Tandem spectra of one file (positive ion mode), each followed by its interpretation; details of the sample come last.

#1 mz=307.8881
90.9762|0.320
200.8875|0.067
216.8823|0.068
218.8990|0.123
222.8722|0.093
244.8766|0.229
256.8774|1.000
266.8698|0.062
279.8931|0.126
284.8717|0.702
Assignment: Reads as inorganic or metal-containing ion. Estimated probability 0.80. RT 0.6 min.

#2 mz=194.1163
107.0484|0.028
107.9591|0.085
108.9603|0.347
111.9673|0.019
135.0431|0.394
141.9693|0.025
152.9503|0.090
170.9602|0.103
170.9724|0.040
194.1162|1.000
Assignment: Ion formula C11H16NO2+; adduct and structure open. RT 2.3 min.

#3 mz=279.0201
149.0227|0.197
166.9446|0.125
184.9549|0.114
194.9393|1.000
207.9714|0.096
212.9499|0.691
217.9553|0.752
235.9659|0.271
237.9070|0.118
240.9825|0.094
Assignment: Reads as inorganic or metal-containing ion. Estimated probability 0.80. RT 2.6 min.

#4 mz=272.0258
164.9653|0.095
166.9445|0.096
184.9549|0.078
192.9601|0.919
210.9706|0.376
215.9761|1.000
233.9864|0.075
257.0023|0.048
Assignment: Reads as inorganic or metal-containing ion. Estimated probability 0.80. RT 2.8 min.

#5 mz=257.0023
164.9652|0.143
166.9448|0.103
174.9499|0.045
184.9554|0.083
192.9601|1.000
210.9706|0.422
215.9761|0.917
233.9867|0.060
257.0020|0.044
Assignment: Reads as inorganic or metal-containing ion. Estimated probability 0.80. RT 2.9 min.

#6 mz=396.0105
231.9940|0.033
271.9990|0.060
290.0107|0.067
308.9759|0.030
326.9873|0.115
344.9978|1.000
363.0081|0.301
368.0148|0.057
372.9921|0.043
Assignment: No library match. Formula candidates: C15H11FN3O5S2+ (80% of fragment height). RT 3.1 min.

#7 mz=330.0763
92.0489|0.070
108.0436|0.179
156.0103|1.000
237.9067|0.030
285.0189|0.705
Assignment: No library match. No formula scored well. Mass differences fit C2H7N to 285.0189. RT 3.5 min.

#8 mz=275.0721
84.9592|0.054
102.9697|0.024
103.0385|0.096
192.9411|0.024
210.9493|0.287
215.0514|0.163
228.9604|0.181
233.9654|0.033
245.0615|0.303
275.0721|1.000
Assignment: Ion formula probably C9H16NaO8+. Estimated probability 0.60. RT 3.7 min.
Ranked candidates for C9H16O8 [M+Na]+: acetyloxymethoxymethoxymethoxymethoxymethyl acetate, CC(=O)OCOCOCOCOCOC(C)=O: 35% | CC(=O)OCOCOC(CO)CC(=O)OCO: 4% | something else: 61%
Assigned peaks: 103.0385: C4H7O3+ | 215.0514: C7H12NaO6+ (loss of C2H4O2) | 245.0615: C8H14NaO7+ (loss of CH2O) | 275.0721: C9H16NaO8+ (precursor)

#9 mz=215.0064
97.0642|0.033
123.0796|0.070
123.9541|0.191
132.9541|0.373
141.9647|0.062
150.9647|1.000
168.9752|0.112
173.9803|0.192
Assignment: Reads as inorganic or metal-containing ion. Estimated probability 0.80. RT 4.4 min.

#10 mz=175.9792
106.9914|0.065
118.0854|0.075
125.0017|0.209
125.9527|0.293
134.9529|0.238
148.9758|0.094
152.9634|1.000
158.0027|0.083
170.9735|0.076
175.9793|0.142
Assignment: Reads as inorganic or metal-containing ion. This scan alone may not settle the call. Estimated probability 0.78. RT 5.2 min.

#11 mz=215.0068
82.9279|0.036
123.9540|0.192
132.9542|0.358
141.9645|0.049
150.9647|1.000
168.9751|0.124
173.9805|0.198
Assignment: Reads as inorganic or metal-containing ion. Estimated probability 0.80. RT 5.4 min.

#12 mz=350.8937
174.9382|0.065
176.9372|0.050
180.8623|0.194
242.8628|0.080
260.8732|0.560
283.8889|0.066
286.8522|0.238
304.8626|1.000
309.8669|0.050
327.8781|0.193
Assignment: Reads as inorganic or metal-containing ion. Estimated probability 0.80. RT 5.4 min.

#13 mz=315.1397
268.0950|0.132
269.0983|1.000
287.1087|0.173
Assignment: Ion formula probably C18H20NO4+. What was isolated is the M+1 isotope of that ion. RT 5.5 min.

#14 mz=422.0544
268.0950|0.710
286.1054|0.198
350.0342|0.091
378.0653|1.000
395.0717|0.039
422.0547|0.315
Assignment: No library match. Formula candidates: C18H17ClN3O5S+ (93% of fragment height). Mass differences fit CO2 to 378.0653. RT 5.6 min.

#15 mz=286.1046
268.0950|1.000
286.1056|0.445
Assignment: Ion formula probably C16H16NO4+. This ion alone may not settle the call. Estimated probability 0.51. RT 5.7 min.
Assigned peaks: 268.0950: C16H14NO3+ (loss of H2O) | 286.1056: C16H16NO4+ (precursor)

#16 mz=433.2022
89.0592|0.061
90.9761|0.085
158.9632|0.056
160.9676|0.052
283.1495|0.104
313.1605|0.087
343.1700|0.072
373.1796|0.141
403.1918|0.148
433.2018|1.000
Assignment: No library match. No formula scored well. Mass differences fit CH2O to 403.1918. RT 6.4 min.

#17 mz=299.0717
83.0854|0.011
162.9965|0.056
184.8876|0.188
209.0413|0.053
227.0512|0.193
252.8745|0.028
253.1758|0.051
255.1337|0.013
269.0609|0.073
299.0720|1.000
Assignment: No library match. No formula scored well. Mass differences fit CH2O to 269.0609. RT 6.5 min.

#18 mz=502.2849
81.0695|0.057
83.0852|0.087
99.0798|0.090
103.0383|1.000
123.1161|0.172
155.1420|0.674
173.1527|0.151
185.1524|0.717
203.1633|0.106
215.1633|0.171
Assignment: C21H44NO12+; most likely C21H40O12 as [M+NH4]+. No structure assigned. Estimated probability 0.89. RT 6.7 min.
Assigned peaks: 81.0695: C6H9+ | 83.0852: C6H11+ | 99.0798: C6H11O+ | 103.0383: C4H7O3+ | 123.1161: C9H15+ | 155.1420: C10H19O+ | 173.1527: C10H21O2+ | 185.1524: C11H21O2+ | 203.1633: C11H23O3+ | 215.1633: C12H23O3+

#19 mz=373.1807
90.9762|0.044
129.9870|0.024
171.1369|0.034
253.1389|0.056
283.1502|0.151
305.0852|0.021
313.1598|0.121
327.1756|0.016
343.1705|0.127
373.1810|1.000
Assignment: C16H30NaO8+; most likely C16H30O8 as [M+Na]+. No structure assigned. Estimated probability 0.81. RT 6.8 min.
Assigned peaks: 171.1369: C10H19O2+ | 253.1389: C12H22NaO4+ | 283.1502: C13H24NaO5+ (loss of C3H6O3) | 313.1598: C14H26NaO6+ (loss of C2H4O2) | 327.1756: C15H28NaO6+ (loss of CH2O2) | 343.1705: C15H28NaO7+ (loss of CH2O) | 373.1810: C16H30NaO8+ (precursor)

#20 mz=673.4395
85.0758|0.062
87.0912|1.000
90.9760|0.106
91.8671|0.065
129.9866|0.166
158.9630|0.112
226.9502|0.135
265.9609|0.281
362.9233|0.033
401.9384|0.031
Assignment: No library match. No formula scored well. RT 6.8 min.

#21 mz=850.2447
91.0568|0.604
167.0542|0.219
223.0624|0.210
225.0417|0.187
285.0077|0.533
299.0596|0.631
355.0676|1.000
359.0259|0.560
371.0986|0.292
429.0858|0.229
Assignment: Reads as siloxane background ion. Estimated probability 0.95. RT 6.8 min.

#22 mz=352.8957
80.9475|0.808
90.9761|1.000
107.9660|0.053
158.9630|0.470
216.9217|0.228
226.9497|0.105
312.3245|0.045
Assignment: Reads as inorganic or metal-containing ion. Estimated probability 0.80. RT 8.0 min.

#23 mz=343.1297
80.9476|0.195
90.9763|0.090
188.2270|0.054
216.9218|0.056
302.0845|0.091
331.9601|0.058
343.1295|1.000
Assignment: Ion formula probably C18H20ClN4O+. RT 8.0 min.

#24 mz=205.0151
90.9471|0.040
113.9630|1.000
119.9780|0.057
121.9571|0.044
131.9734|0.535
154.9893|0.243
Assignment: Reads as inorganic or metal-containing ion. Estimated probability 0.80. RT 8.1 min.

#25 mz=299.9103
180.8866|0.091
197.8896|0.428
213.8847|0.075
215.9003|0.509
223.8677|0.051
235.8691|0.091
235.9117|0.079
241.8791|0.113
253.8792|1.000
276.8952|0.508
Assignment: Reads as inorganic or metal-containing ion. Estimated probability 0.80. RT 8.2 min.

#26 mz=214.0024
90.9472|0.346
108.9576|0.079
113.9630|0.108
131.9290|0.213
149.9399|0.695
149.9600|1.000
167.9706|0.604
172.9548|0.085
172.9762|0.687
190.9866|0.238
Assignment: Reads as inorganic or metal-containing ion. Estimated probability 0.80. RT 8.5 min.

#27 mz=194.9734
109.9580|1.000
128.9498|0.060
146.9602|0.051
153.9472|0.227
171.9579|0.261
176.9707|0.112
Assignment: Reads as inorganic or metal-containing ion. Estimated probability 0.80. RT 8.9 min.

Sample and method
Mass spectrometer: Q Exactive
Preparation in this study: Seawater DOM extracted by PPL solid-phase extraction; aerosol samples collected on filters; LC-MS/MS on Q Exactive; 10 uL injection for DOM.
This injection: run type: pooled QC
Title: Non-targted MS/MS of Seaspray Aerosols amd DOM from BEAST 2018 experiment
Tags: DOM, Seaspray, Aerosol
Accession: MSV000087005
